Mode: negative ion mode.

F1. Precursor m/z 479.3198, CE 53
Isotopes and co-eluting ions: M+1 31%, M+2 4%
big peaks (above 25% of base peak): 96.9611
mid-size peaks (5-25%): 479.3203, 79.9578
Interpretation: C28H47O4S-; most likely C28H48O4S as [M-H]-. No structure assigned. Likely class: Steroids and steroid derivatives. Confidence 0.90. RT = 51 s.
Assigned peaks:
- 96.9611 = HO4S-
- 479.3203 = precursor

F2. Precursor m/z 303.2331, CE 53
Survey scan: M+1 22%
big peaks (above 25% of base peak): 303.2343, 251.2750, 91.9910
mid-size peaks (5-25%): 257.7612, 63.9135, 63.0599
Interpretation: Best ion formula, uncertain: C20H31O2-. Confidence 0.52. RT = 55 s

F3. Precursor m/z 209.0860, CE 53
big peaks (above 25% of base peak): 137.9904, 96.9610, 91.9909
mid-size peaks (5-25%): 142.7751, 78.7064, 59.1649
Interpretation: Reads as inorganic or metal-containing ion. A better scan would help confirm this. Confidence 0.78. The spectrum may be mixed. RT = 57 s

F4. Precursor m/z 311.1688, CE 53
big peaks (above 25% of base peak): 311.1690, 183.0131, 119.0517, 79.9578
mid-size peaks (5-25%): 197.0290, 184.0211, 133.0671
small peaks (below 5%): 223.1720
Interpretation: [M-H]- of C17H28O3S; probably C11-LAS, CCCCCCC(CCCC)c1ccc(S(=O)(=O)O)cc1 or a near isomer. Likely class: Benzene and substituted derivatives. Confidence 0.83. The spectrum may be mixed. RT = 58 s.
Assigned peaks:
- 183.0131 = C8H7O3S-
- 311.1690 = precursor
Candidates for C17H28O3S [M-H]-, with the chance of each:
- 4-undecan-3-ylbenzenesulfonic acid, CCCCCCCCC(CC)c1ccc(S(=O)(=O)O)cc1 0.10
- C11-LAS, CCCCCCC(CCCC)c1ccc(S(=O)(=O)O)cc1 0.07
- 4-undecan-6-ylbenzenesulfonic acid, CCCCCC(CCCCC)c1ccc(S(=O)(=O)O)cc1 0.05
- 4-undecan-2-ylbenzenesulfonic acid, CCCCCCCCCC(C)c1ccc(S(=O)(=O)O)cc1 0.04
- other 0.74

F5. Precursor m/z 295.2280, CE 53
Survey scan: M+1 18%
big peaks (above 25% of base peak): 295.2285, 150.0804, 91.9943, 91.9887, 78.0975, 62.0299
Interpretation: Best ion formula, uncertain: C18H31O3-. Some main peaks are unassigned, so the spectrum may be mixed. RT = 58 s

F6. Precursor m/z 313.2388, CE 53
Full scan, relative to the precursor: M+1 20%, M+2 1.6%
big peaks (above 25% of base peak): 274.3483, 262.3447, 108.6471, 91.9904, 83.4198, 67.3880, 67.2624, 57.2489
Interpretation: Composition C18H33O4-; not identified further. A better scan would help confirm this. Some main peaks are unassigned, so the spectrum may be mixed. RT = 58 s

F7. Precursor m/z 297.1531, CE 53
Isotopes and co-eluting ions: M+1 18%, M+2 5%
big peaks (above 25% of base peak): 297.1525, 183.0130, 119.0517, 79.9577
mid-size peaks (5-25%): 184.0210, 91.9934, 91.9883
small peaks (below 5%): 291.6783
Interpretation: Tentatively 4-decan-3-ylbenzenesulfonic acid, CCCCCCCC(CC)c1ccc(S(=O)(=O)O)cc1 or a related isomer (C16H26O3S, [M-H]-). Confidence 0.51. RT = 58 s.
Assigned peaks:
- 183.0130 = C8H7O3S-
- 297.1525 = precursor
Candidates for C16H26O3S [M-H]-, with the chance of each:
- 4-decan-3-ylbenzenesulfonic acid, CCCCCCCC(CC)c1ccc(S(=O)(=O)O)cc1 0.26
- 4-decan-5-ylbenzenesulfonic acid, CCCCCC(CCCC)c1ccc(S(=O)(=O)O)cc1 0.13
- C10-LAS, CCCCCCC(CCC)c1ccc(S(=O)(=O)O)cc1 0.10
- 4-decan-2-ylbenzenesulfonic acid, CCCCCCCCC(C)c1ccc(S(=O)(=O)O)cc1 0.09
- other 0.42

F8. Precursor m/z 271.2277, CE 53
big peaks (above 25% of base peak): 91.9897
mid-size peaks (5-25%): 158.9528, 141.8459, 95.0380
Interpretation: Best ion formula, uncertain: C16H31O3-. The spectrum may be mixed. RT = 61 s

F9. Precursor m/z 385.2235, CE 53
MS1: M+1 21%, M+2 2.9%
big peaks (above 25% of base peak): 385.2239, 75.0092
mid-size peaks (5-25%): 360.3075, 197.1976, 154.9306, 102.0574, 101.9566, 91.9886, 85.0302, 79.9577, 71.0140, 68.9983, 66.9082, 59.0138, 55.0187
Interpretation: Fragments with one fitting formula: 75.0092 C2H3O3-, 71.0140 C3H3O2-, 59.0138 C2H3O2-, 55.0187 C3H3O-. No formula scored well. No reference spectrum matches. RT = 62 s

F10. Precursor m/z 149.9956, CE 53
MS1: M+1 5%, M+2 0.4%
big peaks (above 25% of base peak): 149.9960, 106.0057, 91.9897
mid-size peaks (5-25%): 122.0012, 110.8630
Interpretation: Best ion formula, uncertain: C3H5NO4P-. Confidence 0.61. RT = 65 s.
Assigned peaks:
- 122.0012 = C2H5NO3P- (CO lost)
- 149.9960 = precursor

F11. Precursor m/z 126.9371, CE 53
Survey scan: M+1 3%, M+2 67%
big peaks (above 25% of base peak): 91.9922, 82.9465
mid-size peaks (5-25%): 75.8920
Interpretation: Reads as inorganic or metal-containing ion. A better scan would help confirm this. Confidence 0.78. RT = 65 s

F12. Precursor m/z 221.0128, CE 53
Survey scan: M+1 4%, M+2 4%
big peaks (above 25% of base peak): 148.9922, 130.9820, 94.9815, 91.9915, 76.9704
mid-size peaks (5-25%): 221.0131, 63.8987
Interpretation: Reads as inorganic or metal-containing ion. Confidence 0.80. RT = 65 s

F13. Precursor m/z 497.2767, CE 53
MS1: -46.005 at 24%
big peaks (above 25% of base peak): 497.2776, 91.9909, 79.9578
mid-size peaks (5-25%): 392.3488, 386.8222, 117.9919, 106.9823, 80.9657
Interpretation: Best ion formula, uncertain: C26H41O9-. This ion alone may not settle the call. Some main peaks are unassigned, so the spectrum may be mixed. RT = 65 s

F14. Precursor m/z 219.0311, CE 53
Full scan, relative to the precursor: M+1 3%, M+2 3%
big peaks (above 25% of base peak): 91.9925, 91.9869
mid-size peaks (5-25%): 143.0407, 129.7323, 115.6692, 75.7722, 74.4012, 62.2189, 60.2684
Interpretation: Reads as inorganic or metal-containing ion. A better scan would help confirm this. Confidence 0.78. RT = 69 s

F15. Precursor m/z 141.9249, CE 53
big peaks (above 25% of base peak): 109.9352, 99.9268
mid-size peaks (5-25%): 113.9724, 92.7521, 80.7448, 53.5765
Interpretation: Reads as inorganic or metal-containing ion. A better scan would help confirm this. Confidence 0.78. RT = 72 s

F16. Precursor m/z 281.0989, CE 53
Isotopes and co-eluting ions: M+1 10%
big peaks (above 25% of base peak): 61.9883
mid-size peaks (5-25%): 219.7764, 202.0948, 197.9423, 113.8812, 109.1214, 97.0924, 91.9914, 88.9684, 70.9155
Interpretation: Best ion formula, uncertain: C9H17N2O8-. Confidence 0.71. RT = 72 s

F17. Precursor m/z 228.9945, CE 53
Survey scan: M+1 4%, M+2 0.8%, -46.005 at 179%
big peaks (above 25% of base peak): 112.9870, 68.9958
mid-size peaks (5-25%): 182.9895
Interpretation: Best ion formula, uncertain: C4H3F6O4-. Confidence 0.84. RT = 75 s.
Assigned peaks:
- 68.9958 = CF3-
- 182.9895 = C3HF6O2- (CH2O2 lost)

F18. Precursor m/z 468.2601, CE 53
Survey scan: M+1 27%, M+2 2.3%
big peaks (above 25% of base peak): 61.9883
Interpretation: Best ion formula, uncertain: C24H38NO8-. A better scan would help confirm this. Confidence 0.86. RT = 75 s

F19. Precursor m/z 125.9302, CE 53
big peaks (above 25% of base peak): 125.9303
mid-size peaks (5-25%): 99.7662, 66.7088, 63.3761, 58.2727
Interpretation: Reads as inorganic or metal-containing ion. A better scan would help confirm this. Confidence 0.78. RT = 75 s

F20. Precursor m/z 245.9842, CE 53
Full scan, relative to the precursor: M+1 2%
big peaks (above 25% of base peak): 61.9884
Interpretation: Formula candidates: C4H9NO7PS- (72% of fragment height). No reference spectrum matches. RT = 79 s

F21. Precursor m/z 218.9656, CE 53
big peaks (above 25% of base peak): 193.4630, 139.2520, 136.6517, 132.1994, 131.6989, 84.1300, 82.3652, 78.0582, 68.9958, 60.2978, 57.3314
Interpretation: Best ion formula, uncertain: C3H2ClF6O2-. A better scan would help confirm this. Some main peaks are unassigned, so the spectrum may be mixed. RT = 81 s

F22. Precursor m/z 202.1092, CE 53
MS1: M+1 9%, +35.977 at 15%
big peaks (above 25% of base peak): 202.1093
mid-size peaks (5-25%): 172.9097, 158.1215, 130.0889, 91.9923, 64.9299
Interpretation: Best ion formula, uncertain: C9H16NO4-. A better scan would help confirm this. RT = 85 s

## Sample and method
Acquired on: Thermo Q Exactive Orbitrap
Study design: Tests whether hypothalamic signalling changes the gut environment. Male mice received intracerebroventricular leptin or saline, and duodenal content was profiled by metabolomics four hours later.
Run type: pooled QC
Sample metadata: material: Duodenum; chromatography: HILIC; Merck SeQuant ZIC-HILIC (150 x 2.1 mm, 5 µm); treatment group: Quality Control; sample source: Quality Control
Dataset: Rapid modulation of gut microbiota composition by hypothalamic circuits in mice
